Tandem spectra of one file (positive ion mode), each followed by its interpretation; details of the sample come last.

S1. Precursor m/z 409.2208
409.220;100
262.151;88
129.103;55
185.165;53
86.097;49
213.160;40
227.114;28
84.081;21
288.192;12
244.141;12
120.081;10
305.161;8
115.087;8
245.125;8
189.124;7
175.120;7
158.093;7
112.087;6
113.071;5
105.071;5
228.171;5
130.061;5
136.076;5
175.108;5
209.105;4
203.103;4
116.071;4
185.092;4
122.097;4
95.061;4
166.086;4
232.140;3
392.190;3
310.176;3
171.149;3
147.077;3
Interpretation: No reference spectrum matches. No formula scored well. By mass alone: 158.093 C6H12N3O2+, 120.081 C8H10N+, 115.087 C5H11N2O+, 113.071 C5H9N2O+, 86.097 C5H12N+, 84.081 C5H10N+. RT = 0.8 min

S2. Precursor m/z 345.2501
129.103;100 C6H13N2O+
105.070;37 C8H9+
122.097;30 C8H12N+
84.081;20 C5H10N+
246.181;15 C11H24N3O3+
228.171;14 C11H22N3O2+
345.250;14 precursor
86.097;4 C5H12N+
183.149;4 C10H19N2O+
229.155;4
147.113;4
185.165;3
147.077;2
116.071;2
211.144;1
256.166;1
101.108;1
213.160;1
171.149;1
161.129;1
130.087;1
157.134;1
144.102;1
Interpretation: Best ion formula, uncertain: C16H33N4O4+. RT = 0.8 min.
Structure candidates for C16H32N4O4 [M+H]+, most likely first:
  Val-Lys-Val, CC(C)C(N)C(=O)NC(CCCCN)C(=O)NC(C(=O)O)C(C)C, p=0.13
  Lys-Val-Val, CC(C)C(NC(=O)C(NC(=O)C(N)CCCCN)C(C)C)C(=O)O, p=0.08
  none of these, p=0.79

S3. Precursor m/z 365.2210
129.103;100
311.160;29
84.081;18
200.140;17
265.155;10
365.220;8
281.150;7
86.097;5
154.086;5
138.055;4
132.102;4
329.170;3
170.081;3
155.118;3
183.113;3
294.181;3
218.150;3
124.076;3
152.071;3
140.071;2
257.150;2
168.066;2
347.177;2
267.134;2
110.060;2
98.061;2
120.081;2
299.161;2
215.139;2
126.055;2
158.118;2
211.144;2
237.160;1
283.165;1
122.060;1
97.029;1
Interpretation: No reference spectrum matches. No formula scored well. By mass alone: 86.097 C5H12N+, 84.081 C5H10N+. RT = 0.8 min

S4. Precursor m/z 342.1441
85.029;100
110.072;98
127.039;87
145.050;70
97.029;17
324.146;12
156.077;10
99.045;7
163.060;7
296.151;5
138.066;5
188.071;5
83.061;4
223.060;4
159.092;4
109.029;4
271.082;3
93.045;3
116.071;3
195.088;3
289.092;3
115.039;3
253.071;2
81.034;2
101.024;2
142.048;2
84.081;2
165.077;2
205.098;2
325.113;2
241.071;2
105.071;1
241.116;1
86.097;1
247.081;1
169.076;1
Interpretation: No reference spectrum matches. Ranked ion formulas (unconfirmed): C18H20N3O4+, score 0.11. By mass alone: 156.077 C6H10N3O2+, 99.045 C5H7O2+, 97.029 C5H5O2+, 85.029 C4H5O2+. RT = 0.8 min

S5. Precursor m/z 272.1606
127.087;100 C6H11N2O+
155.082;62 C7H11N2O2+
116.071;46 C5H10NO2+
173.092;39 C7H13N2O3+
215.139;27 C10H19N2O3+
86.097;20 C5H12N+
272.161;19 precursor
159.077;13 C6H11N2O3+
143.032;9
129.103;9 C6H13N2O+
93.055;7 C3H9O3+
84.082;6 C5H10N+
175.119;5
255.133;5
85.029;4 C4H5O2+
201.124;4 C9H17N2O3+
143.118;4 C7H15N2O+
140.035;4
128.071;4
130.050;3
226.156;3
227.139;3
84.045;3
157.097;2
75.045;2
142.050;2
145.050;2
254.100;2
126.066;2
213.124;2
155.116;2
110.072;2
97.029;2
118.086;2
254.151;2
121.065;2
Interpretation: [M+H]+ of C12H21N3O4; probably Gly-Pro-Val, CC(C)C(NC(=O)C1CCCN1C(=O)CN)C(=O)O or a near isomer. Likely class: Polypeptides. RT = 0.7 min.
Structure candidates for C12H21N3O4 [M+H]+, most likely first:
  Gly-Pro-Val, CC(C)C(NC(=O)C1CCCN1C(=O)CN)C(=O)O, p=0.71
  none of these, p=0.29

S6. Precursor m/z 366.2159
251.150;100 C12H19N4O2+
110.072;70 C5H8N3+
223.156;56 C11H19N4O+
166.061;36 C7H8N3O2+
234.124;32 C12H16N3O2+
178.134;26 C10H16N3+
129.103;22 C6H13N2O+
86.097;13 C5H12N+
366.215;11 precursor
235.119;10 C11H15N4O2+
84.081;9 C5H10N+
130.106;9
138.066;7 C6H8N3O+
116.071;6 C5H10NO2+
156.077;4
253.130;4
312.164;4
282.153;3
190.134;3
206.130;3
229.155;3
269.161;3
200.139;2
207.161;2
173.129;2
201.143;2
138.055;2
83.061;2
95.061;2
85.085;2
348.203;2
266.158;2
93.045;1
207.125;1
126.055;1
231.124;1
Interpretation: [M+H]+ of C17H27N5O4; a weak lead is CC(C)CC(N)C(=O)NC(Cc1cnc[nH]1)C(=O)N1CCCC1C(=O)O or something close to it. RT = 0.7 min.
Structure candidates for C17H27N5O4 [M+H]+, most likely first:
  CC(C)CC(N)C(=O)NC(Cc1cnc[nH]1)C(=O)N1CCCC1C(=O)O, p=0.22
  CCC(C)C(N)C(=O)NC(Cc1cnc[nH]1)C(=O)N1CCCC1C(=O)O, p=0.17
  none of these, p=0.61

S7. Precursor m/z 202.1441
202.144;100 precursor
146.081;33 C6H12NO3+
184.133;15 C10H18NO2+
184.097;14
142.087;8 C7H12NO2+
124.076;7 C7H10NO+
86.097;7 C5H12N+
116.035;7 C4H6NO3+
174.055;6
128.071;6 C6H10NO2+
130.123;5 C7H16NO+
156.102;5 C8H14NO2+
98.024;5 C4H4NO2+
156.139;4 C9H18NO+
114.055;4 C5H8NO2+
86.061;4 C4H8NO+
142.123;4 C8H16NO+
112.087;4
132.066;3 C5H10NO3+
160.097;3 C7H14NO3+
100.113;2 C6H14N+
81.034;2 C5H5O+
166.086;2
100.040;2 C4H6NO2+
120.081;2 C8H10N+
95.050;2 C6H7O+
89.043;2
84.081;2 C5H10N+
105.070;2 C8H9+
110.061;2 C6H8NO+
138.091;2 C8H12NO+
84.045;2 C4H6NO+
85.029;2 C4H5O2+
156.046;2
98.061;2 C5H8NO+
159.037;2
Interpretation: C10H20NO3+; most likely C10H19NO3 as [M+H]+. No structure assigned. RT = 1.1 min

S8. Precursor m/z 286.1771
116.071;100 C5H10NO2+
143.118;43 C7H15N2O+
171.113;12 C8H15N2O2+
268.145;4
86.097;2
105.070;1
Interpretation: C13H24N3O4+; most likely C13H23N3O4 as [M+H]+. No structure assigned. RT = 1.2 min.
Structure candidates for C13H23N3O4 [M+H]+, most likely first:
  Ala-Val-Pro, CC(N)C(=O)NC(C(=O)N1CCCC1C(=O)O)C(C)C, p=0.27
  none of these, p=0.73

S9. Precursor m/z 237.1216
120.081;100 C8H10N+
237.122;21 precursor
138.053;10 C5H9NNaO2+
140.032;9 C4H7NNaO3+
137.046;9
140.068;6 C5H11NNaO2+
220.058;2
86.097;2
103.055;2
192.065;2
220.133;2
136.076;2
146.060;1
174.055;1
129.103;1
219.141;1
191.118;1
Interpretation: Best ion formula, uncertain: C10H18N2NaO3+. Likely class: Carboxylic acids and derivatives. RT = 1.0 min

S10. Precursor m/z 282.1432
282.143;100 precursor
169.059;38 C5H10N2NaO3+
151.048;21 C5H8N2NaO2+
152.032;15 C5H7NNaO3+
211.106;7 C8H16N2NaO3+
166.073;5
264.131;4 C11H19N3NaO3+
180.027;3 C6H7NNaO4+
105.070;3 C8H9+
112.037;3 C3H7NNaO2+
136.062;3
123.053;2 C4H8N2NaO+
99.045;2 C5H7O2+
265.117;2 C11H18N2NaO4+
121.065;2
122.097;2
86.097;1
120.081;1
238.107;1
84.081;1
85.029;1
248.090;1
240.153;1
127.039;1
152.055;1
192.101;1
121.085;1
89.043;1
237.161;1
166.086;1
152.071;1
153.057;1
97.029;1
175.119;1
154.085;1
193.096;1
Interpretation: C11H21N3NaO4+; most likely C11H21N3O4 as [M+Na]+. No structure assigned. Likely class: Carboxylic acids and derivatives. Another ion of the same compound would help confirm this. RT = 0.8 min

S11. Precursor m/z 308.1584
308.158;100 precursor
211.106;58 C8H16N2NaO3+
138.053;34 C5H9NNaO2+
237.085;20 C9H14N2NaO4+
105.070;5 C8H9+
122.097;4 C8H12N+
86.097;3 C5H12N+
112.037;3 C3H7NNaO2+
137.108;2
150.053;2
168.066;2
126.055;2
84.082;2
264.208;2
144.066;2
156.139;2
266.186;2
236.114;2
186.077;2
140.032;2
129.103;1
160.097;1
219.075;1
221.165;1
84.045;1
290.158;1
290.119;1
130.086;1
237.122;1
209.090;1
110.072;1
111.045;1
140.069;1
226.107;1
106.074;1
143.118;1
Interpretation: Best ion formula, uncertain: C13H23N3NaO4+. RT = 0.9 min.
Structure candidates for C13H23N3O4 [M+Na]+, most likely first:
  Ala-Val-Pro, CC(N)C(=O)NC(C(=O)N1CCCC1C(=O)O)C(C)C, p=0.22
  none of these, p=0.78

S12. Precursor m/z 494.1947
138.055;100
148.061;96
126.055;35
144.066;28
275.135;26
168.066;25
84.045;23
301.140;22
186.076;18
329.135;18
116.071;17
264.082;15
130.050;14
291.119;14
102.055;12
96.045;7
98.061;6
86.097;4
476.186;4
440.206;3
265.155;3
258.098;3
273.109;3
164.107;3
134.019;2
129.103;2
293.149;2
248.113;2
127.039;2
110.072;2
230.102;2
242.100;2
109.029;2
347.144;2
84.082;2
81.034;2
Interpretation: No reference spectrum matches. Ranked ion formulas (unconfirmed): C17H33N3NaO12+, score 0.14; C23H32N3O7S+, score 0.10. By mass alone: 144.066 C6H10NO3+, 130.050 C5H8NO3+, 116.071 C5H10NO2+, 102.055 C4H8NO2+, 98.061 C5H8NO+, 96.045 C5H6NO+, 84.045 C4H6NO+. RT = 1.1 min

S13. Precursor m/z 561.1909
561.191;100 precursor
268.080;29 C10H15NNaO6+
489.170;24 C18H30N2NaO12+
226.068;19 C8H13NNaO5+
471.159;16 C18H28N2NaO11+
358.111;12 C13H21NNaO9+
298.090;10 C11H17NNaO7+
244.078;9 C17H10NO+
286.090;8 C10H17NNaO7+
208.058;7 C8H11NNaO4+
86.097;5 C5H12N+
138.055;5 C7H8NO2+
501.169;4 C19H30N2NaO12+
388.123;4
136.076;3 C8H10NO+
543.181;3 C21H32N2NaO13+
148.037;3 C6H7NNaO2+
250.069;3 C10H13NNaO5+
84.045;3 C4H6NO+
143.118;2 C7H15N2O+
116.071;2 C5H10NO2+
281.150;2 C14H21N2O4+
126.055;2 C6H8NO2+
84.082;2 C5H10N+
429.150;2 C16H26N2NaO10+
129.103;2 C6H13N2O+
166.048;2 C6H9NNaO3+
340.102;2
171.113;2 C8H15N2O2+
113.021;2 C3H6NaO3+
87.056;2 C3H7N2O+
351.118;2 C14H20N2NaO7+
182.082;2 C9H12NO3+
347.097;1
125.021;1 C4H6NaO3+
209.043;1 C8H10NaO5+
Interpretation: [M+Na]+ of C21H34N2O14; probably (NAG)(DAM)-None, CC(=O)NC1C(OC2C(COC(C)=O)OC(O)C(NC(C)=O)C2OC(C)C(=O)O)OC(CO)C(O)C1O or a near isomer. Likely class: Organooxygen compounds. RT = 1.0 min.
Structure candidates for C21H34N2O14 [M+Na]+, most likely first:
  (NAG)(DAM)-None, CC(=O)NC1C(OC2C(COC(C)=O)OC(O)C(NC(C)=O)C2OC(C)C(=O)O)OC(CO)C(O)C1O, p=0.47
  (DAG)(NAM)-None, CC(=O)NC1C(OC2C(CO)OC(O)C(NC(C)=O)C2OC(C)C(=O)O)OC(COC(C)=O)C(O)C1O, p=0.07
  none of these, p=0.46

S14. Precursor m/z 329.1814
186.124;100 C8H16N3O2+
116.071;37 C5H10NO2+
214.119;27 C9H16N3O3+
169.097;22 C8H13N2O2+
141.103;20 C7H13N2O+
127.087;14 C6H11N2O+
311.132;8
215.139;7 C10H19N2O3+
105.070;6 C8H9+
122.097;5 C8H12N+
265.125;4
104.053;4
293.121;4
208.097;3
86.097;3
87.056;3
84.081;3
152.071;3
293.151;3
150.092;3
120.081;2
295.129;2
121.085;2
311.164;2
129.103;2
98.024;2
123.100;2
167.090;2
133.084;2
130.087;2
166.087;2
106.074;2
115.051;2
124.076;1
89.043;1
283.137;1
Interpretation: [M+H]+ of C14H24N4O5; a weak lead is Asn-Val-Pro, CC(C)C(NC(=O)C(N)CC(N)=O)C(=O)N1CCCC1C(=O)O or something close to it. RT = 0.8 min.
Structure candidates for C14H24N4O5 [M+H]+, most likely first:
  Asn-Val-Pro, CC(C)C(NC(=O)C(N)CC(N)=O)C(=O)N1CCCC1C(=O)O, p=0.53
  none of these, p=0.47

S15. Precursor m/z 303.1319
303.132;100 precursor
204.063;38 C9H11NNaO3+
86.097;14 C5H12N+
189.124;8 C8H17N2O3+
223.108;7 C11H15N2O3+
172.072;7
127.050;6 C5H7N2O2+
163.034;6
132.102;6 C6H14NO2+
143.118;6 C7H15N2O+
140.069;6 C5H11NNaO2+
116.071;6 C5H10NO2+
158.118;4 C8H16NO2+
240.135;4
221.129;4 C12H17N2O2+
269.113;4
144.077;4
87.056;4 C3H7N2O+
155.045;4 C6H7N2O3+
84.082;4 C5H10N+
267.134;4
285.156;3
186.168;3
100.076;2 C5H10NO+
227.104;2
129.103;2 C6H13N2O+
115.050;2 C4H7N2O2+
117.074;2
286.140;2
219.969;2
85.040;2 C3H5N2O+
160.097;2 C7H14NO3+
110.024;2 C5H4NO2+
108.045;2 C6H6NO+
130.087;2 C6H12NO2+
160.117;2
Interpretation: Best ion formula, uncertain: C14H20N2NaO4+. RT = 1.2 min

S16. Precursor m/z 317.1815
186.088;100 C7H12N3O3+
86.097;82 C5H12N+
169.061;70 C7H9N2O3+
141.066;50 C6H9N2O2+
116.071;49 C5H10NO2+
158.093;47 C6H12N3O2+
75.056;43 C2H7N2O+
174.132;33
173.129;29 C8H17N2O2+
254.150;28 C12H20N3O3+
132.102;25 C6H14NO2+
129.066;23 C5H9N2O2+
152.034;22 C7H6NO3+
117.074;22
281.150;19
84.045;15 C4H6NO+
237.124;15 C12H17N2O3+
283.129;14
124.040;14 C6H6NO2+
84.081;14 C5H10N+
202.127;12
276.075;11
184.043;11
243.134;11 C11H19N2O4+
122.060;10 C7H8NO+
87.056;10 C3H7N2O+
203.139;10 C9H19N2O3+
235.145;9
129.103;9 C6H13N2O+
113.072;9 C5H9N2O+
197.129;9 C10H17N2O2+
174.113;9 C8H16NO3+
145.086;9 C7H13O3+
189.124;9 C8H17N2O3+
101.071;9 C4H9N2O+
143.118;9 C7H15N2O+
Interpretation: C13H25N4O5+; most likely C13H24N4O5 as [M+H]+. No structure assigned. RT = 1.2 min

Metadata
Sample origin: Mus musculus
Acquired on: Q Exactive
Preparation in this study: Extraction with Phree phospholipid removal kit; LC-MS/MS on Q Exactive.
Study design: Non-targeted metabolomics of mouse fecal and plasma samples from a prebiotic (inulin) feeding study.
Treatment: inulin prebiotic
Extract: Phree phospholipid removal kit
Material: feces
Study: Plasma and Fecal Samples
Accession: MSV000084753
